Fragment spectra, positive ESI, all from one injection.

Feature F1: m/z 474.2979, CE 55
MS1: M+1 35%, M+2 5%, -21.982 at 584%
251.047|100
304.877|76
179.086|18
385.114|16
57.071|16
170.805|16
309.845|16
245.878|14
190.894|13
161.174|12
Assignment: Ion formula C29H41NNaO3+; adduct and structure open. This ion alone may not settle the call. Much of the strong signal is not assigned to this ion. Retention time: 16.5 min.

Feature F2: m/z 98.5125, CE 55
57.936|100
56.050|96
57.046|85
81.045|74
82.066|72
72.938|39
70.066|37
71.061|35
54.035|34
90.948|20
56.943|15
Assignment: No confident match or formula. The spectrum may be mixed. Retention time: 16.5 min.

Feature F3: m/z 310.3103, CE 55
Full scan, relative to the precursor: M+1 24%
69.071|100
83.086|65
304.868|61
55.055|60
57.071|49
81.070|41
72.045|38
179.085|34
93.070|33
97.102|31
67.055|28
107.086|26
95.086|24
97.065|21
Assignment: Ion formula probably C20H40NO+. Confidence 0.82. Retention time: 16.5 min.
Assigned peaks: 107.086 C8H11+; 97.102 C7H13+; 97.065 C6H9O+; 95.086 C7H11+; 93.070 C7H9+; 83.086 C6H11+; 81.070 C6H9+; 72.045 C3H6NO+; 69.071 C5H9+; 67.055 C5H7+; 57.071 C4H9+; 55.055 C4H7+

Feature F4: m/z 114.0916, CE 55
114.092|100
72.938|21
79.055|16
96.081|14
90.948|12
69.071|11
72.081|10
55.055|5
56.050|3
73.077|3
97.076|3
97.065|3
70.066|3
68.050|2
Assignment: Ion C6H12NO+, likely [M+H]+ of C6H11NO; structure open. Confidence 0.78. The spectrum may be mixed. Retention time: 16.5 min.
Assigned peaks: 114.092 precursor; 97.065 C6H9O+ (NH3 lost); 96.081 C6H10N+ (H2O lost); 79.055 C6H7+ (H2O + NH3 lost); 72.081 C4H10N+ (C2H2O lost); 70.066 C4H8N+ (C2H4O lost); 69.071 C5H9+ (CH3NO lost); 68.050 C4H6N+ (C2H6O lost); 56.050 C3H6N+ (C3H6O lost); 55.055 C4H7+ (C2H5NO lost)
Structure candidates, most likely first: Caprolactam, OC1=NCCCCC1 as [M+H]+ (0.26); Aminocaproic acid, NCCCCCC(=O)O as [M+H-H2O]+ (0.06); other (0.68)

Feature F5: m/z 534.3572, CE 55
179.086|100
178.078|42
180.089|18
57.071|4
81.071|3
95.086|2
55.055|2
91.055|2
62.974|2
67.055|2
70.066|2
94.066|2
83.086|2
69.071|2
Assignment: Ion formula probably C34H48NO4+. Confidence 0.51. The spectrum may be mixed. Retention time: 16.5 min.
Assigned peaks: 179.086 C14H11+; 178.078 C14H10+•

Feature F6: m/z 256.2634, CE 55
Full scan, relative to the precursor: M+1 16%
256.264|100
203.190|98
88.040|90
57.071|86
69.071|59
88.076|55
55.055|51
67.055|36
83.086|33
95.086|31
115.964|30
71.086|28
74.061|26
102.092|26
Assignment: Ion formula C16H34NO+; adduct and structure open. Confidence 0.94. Retention time: 16.5 min.
Assigned peaks: 256.264 precursor; 102.092 C5H12NO+; 95.086 C7H11+; 88.076 C4H10NO+; 83.086 C6H11+; 74.061 C3H8NO+; 71.086 C5H11+; 69.071 C5H9+; 67.055 C5H7+; 57.071 C4H9+; 55.055 C4H7+

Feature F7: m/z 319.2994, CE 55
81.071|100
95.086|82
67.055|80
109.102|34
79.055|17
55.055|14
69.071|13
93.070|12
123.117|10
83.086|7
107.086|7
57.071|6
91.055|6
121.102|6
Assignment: Ion C22H39O+, likely [M+H]+ of C22H38O; structure open. Confidence 0.79. The spectrum may be mixed. Retention time: 16.5 min.
Assigned peaks: 123.117 C9H15+; 121.102 C9H13+; 109.102 C8H13+; 107.086 C8H11+; 95.086 C7H11+; 93.070 C7H9+; 91.055 C7H7+; 83.086 C6H11+; 81.071 C6H9+; 79.055 C6H7+; 69.071 C5H9+; 67.055 C5H7+; 57.071 C4H9+; 55.055 C4H7+
Structure candidates for C22H38O [M+H]+, most likely first: docosa-13,16,19-trienal, CCC=CCC=CCC=CCCCCCCCCCCCC=O (0.22); other (0.78)

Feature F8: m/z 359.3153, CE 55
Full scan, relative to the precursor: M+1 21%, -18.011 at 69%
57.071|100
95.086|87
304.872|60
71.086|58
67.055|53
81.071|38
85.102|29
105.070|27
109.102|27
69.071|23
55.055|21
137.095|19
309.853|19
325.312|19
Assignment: Ion formula C21H43O4+; adduct and structure open. A better scan would help confirm this. Confidence 0.96. Retention time: 16.5 min.
Assigned peaks: 109.102 C8H13+; 105.070 C8H9+; 95.086 C7H11+; 85.102 C6H13+; 81.071 C6H9+; 71.086 C5H11+; 69.071 C5H9+; 67.055 C5H7+; 57.071 C4H9+; 55.055 C4H7+

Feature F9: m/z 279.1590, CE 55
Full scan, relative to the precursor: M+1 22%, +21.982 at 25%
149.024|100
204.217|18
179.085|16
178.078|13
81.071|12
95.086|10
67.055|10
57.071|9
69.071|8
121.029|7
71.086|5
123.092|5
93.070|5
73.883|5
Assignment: Ion C16H23O4+, likely [M+H]+ of C16H22O4; structure open. Likely class: Benzene and substituted derivatives. Confidence 0.88. Retention time: 16.5 min.
Assigned peaks: 179.085 C14H11+; 178.078 C14H10+•; 149.024 C8H5O3+; 121.029 C7H5O2+; 95.086 C7H11+; 93.070 C7H9+; 81.071 C6H9+; 71.086 C5H11+; 69.071 C5H9+; 67.055 C5H7+; 57.071 C4H9+
Structure candidates for C16H22O4 [M+H]+, most likely first: Octyl hydrogen phthalate, CCCCCCCCOC(=O)c1ccccc1C(=O)O (0.26); Dibutyl phthalate, CCCCOC(=O)c1ccccc1C(=O)OCCCC (0.06); Diisobutyl phthalate, CC(C)COC(=O)c1ccccc1C(=O)OCC(C)C (0.05); other (0.63)

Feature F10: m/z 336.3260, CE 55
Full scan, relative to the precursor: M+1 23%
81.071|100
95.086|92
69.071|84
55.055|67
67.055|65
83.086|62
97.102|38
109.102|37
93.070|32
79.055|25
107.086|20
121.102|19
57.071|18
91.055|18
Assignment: Tentatively the lipid FA 22:2 amide (C22H41NO, [M+H]+). Confidence 0.90. Retention time: 16.5 min.
Assigned peaks: 121.102 C9H13+; 109.102 C8H13+; 107.086 C8H11+; 97.102 C7H13+; 95.086 C7H11+; 93.070 C7H9+; 91.055 C7H7+; 83.086 C6H11+; 81.071 C6H9+; 79.055 C6H7+; 69.071 C5H9+; 67.055 C5H7+; 57.071 C4H9+; 55.055 C4H7+

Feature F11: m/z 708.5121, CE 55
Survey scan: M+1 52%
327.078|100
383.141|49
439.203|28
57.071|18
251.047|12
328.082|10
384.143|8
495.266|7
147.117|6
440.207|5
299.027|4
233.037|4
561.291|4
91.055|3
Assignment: Ion formula probably C44H71NO4P+. Retention time: 16.5 min.

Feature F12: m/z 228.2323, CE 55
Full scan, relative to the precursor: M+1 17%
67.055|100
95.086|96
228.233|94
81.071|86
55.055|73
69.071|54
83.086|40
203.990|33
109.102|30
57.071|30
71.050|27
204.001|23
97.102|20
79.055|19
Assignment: Ion C14H30NO+, likely [M+H]+ of C14H29NO; structure open. Confidence 0.79. Retention time: 16.6 min.
Assigned peaks: 228.233 precursor; 109.102 C8H13+; 97.102 C7H13+; 95.086 C7H11+; 83.086 C6H11+; 81.071 C6H9+; 79.055 C6H7+; 71.050 C4H7O+; 69.071 C5H9+; 67.055 C5H7+; 57.071 C4H9+; 55.055 C4H7+

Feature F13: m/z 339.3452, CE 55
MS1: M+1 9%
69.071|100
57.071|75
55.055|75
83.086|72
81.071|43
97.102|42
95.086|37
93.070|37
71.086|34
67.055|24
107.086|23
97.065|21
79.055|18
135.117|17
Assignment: [M+H]+ of FA 22:1 amide, C22H43NO. The selected precursor is its M+1 isotope peak. Confidence 0.91. Retention time: 16.6 min.

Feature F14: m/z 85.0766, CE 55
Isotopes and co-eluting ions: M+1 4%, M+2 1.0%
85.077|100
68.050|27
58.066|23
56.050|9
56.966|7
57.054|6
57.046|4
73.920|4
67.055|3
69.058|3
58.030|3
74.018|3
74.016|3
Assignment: Ion C4H9N2+, likely [M+H]+ of C4H8N2; structure open. Confidence 0.83. Retention time: 16.6 min.
Assigned peaks: 85.077 precursor; 68.050 C4H6N+ (NH3 lost); 58.066 C3H8N+ (HCN lost); 57.046 C2H5N2+ (C2H4 lost); 56.050 C3H6N+ (CH3N lost)

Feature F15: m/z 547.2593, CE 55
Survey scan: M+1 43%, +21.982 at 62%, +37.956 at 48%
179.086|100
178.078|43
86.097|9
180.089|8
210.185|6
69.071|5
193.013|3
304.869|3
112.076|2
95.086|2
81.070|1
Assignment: Ion formula probably C35H35N2O4+. Confidence 0.87. Retention time: 16.6 min.
Assigned peaks: 210.185 C13H24NO+; 179.086 C14H11+; 178.078 C14H10+•; 86.097 C5H12N+; 69.071 C5H9+

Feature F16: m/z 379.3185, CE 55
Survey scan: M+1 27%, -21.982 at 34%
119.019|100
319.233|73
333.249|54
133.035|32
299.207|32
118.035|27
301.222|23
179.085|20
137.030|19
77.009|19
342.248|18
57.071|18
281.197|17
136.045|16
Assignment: Not annotated. Retention time: 16.6 min.

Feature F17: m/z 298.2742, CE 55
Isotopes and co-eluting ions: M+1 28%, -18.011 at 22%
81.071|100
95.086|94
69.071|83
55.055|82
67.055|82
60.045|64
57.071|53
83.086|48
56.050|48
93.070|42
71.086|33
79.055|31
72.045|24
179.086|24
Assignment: Ion C18H36NO2+, likely [M+H]+ of C18H35NO2; structure open. Confidence 0.75. Retention time: 16.6 min.
Assigned peaks: 95.086 C7H11+; 93.070 C7H9+; 83.086 C6H11+; 81.071 C6H9+; 79.055 C6H7+; 72.045 C3H6NO+; 71.086 C5H11+; 69.071 C5H9+; 67.055 C5H7+; 60.045 C2H6NO+; 57.071 C4H9+; 56.050 C3H6N+; 55.055 C4H7+
Structure candidates for C18H35NO2 [M+H]+, most likely first: 2-amino-1-hydroxyoctadec-11-en-3-one, CCCCCCC=CCCCCCCCC(=O)C(N)CO (0.29); other (0.71)

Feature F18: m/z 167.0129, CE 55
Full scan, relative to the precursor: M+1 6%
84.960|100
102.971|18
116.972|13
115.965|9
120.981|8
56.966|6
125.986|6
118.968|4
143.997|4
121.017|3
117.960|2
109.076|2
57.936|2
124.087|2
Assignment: Likely inorganic or metal-containing ion. Confidence 0.80. Retention time: 16.6 min.

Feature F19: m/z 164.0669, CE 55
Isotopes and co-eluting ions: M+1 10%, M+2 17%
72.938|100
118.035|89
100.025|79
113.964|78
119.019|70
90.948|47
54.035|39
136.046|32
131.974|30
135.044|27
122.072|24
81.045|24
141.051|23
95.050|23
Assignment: No annotation. Retention time: 16.6 min.

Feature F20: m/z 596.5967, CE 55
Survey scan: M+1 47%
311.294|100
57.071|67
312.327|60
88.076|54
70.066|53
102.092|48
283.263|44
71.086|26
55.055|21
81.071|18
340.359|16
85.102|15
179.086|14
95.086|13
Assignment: Ion formula C38H78NO3+; adduct and structure open. Confidence 0.99. Retention time: 16.6 min.
Assigned peaks: 340.359 C22H46NO+; 95.086 C7H11+; 85.102 C6H13+; 81.071 C6H9+; 71.086 C5H11+; 57.071 C4H9+; 55.055 C4H7+

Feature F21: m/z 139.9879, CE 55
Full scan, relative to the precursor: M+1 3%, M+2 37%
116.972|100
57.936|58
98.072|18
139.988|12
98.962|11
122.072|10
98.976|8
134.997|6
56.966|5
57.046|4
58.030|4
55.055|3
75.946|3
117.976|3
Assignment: Likely inorganic or metal-containing ion. A better scan would help confirm this. Confidence 0.78. Retention time: 16.6 min.

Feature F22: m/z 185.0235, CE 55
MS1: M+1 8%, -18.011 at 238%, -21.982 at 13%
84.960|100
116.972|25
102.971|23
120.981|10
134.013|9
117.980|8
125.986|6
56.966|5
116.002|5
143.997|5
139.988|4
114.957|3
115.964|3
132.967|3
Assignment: Likely inorganic or metal-containing ion. Confidence 0.80. Retention time: 16.6 min.

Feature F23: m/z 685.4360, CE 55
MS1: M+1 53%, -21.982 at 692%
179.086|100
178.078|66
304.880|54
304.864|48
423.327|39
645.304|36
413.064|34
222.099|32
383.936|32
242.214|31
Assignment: Ion formula C42H63NaO4P+; adduct and structure open. This ion alone may not settle the call. Retention time: 16.6 min.

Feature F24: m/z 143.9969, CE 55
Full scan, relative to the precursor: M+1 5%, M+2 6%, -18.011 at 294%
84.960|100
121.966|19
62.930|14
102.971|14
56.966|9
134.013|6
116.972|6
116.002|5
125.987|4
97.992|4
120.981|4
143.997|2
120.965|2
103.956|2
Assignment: Likely inorganic or metal-containing ion. Confidence 0.80. Retention time: 16.6 min.

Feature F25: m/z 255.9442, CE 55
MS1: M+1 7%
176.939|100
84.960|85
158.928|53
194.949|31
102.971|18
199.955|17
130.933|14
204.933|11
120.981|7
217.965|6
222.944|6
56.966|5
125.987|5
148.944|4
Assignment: Likely inorganic or metal-containing ion. Confidence 0.80. Retention time: 16.6 min.

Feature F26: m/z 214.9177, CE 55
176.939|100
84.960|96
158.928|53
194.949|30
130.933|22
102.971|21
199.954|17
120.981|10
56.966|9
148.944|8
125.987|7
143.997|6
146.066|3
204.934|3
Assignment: Likely inorganic or metal-containing ion. Confidence 0.80. Retention time: 16.7 min.

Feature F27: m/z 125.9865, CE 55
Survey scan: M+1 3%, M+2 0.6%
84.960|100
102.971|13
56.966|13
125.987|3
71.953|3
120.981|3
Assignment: Reads as calcium adduct ion (CaC3H4NO2+). Confidence 0.65. Retention time: 16.7 min.

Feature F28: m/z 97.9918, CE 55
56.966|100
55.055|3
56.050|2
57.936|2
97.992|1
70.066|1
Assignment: Likely inorganic or metal-containing ion. Confidence 0.80. Retention time: 16.7 min.

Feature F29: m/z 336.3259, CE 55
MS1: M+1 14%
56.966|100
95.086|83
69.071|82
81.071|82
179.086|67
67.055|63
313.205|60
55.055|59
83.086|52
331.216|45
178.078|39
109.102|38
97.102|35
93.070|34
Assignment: Ion formula probably C22H42NO+. A better scan would help confirm this. Confidence 0.75. Retention time: 16.7 min.
Assigned peaks: 109.102 C8H13+; 97.102 C7H13+; 95.086 C7H11+; 93.070 C7H9+; 83.086 C6H11+; 81.071 C6H9+; 69.071 C5H9+; 67.055 C5H7+; 55.055 C4H7+

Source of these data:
Organism: Bacteroides fragilis
Mass spectrometer: Thermo Q-Exactive HF
Treatment: 13C-labelled inulin tracer
Material: microbial cells
Time: 24 h
Strain: ATCC 25285
Method: Fmoc-derivatization-LC-HRMS
Dataset: Investigation of polyamine biosynthesis and metabolism in gut microbiome by stale isotope resolved metabolomics
Accession: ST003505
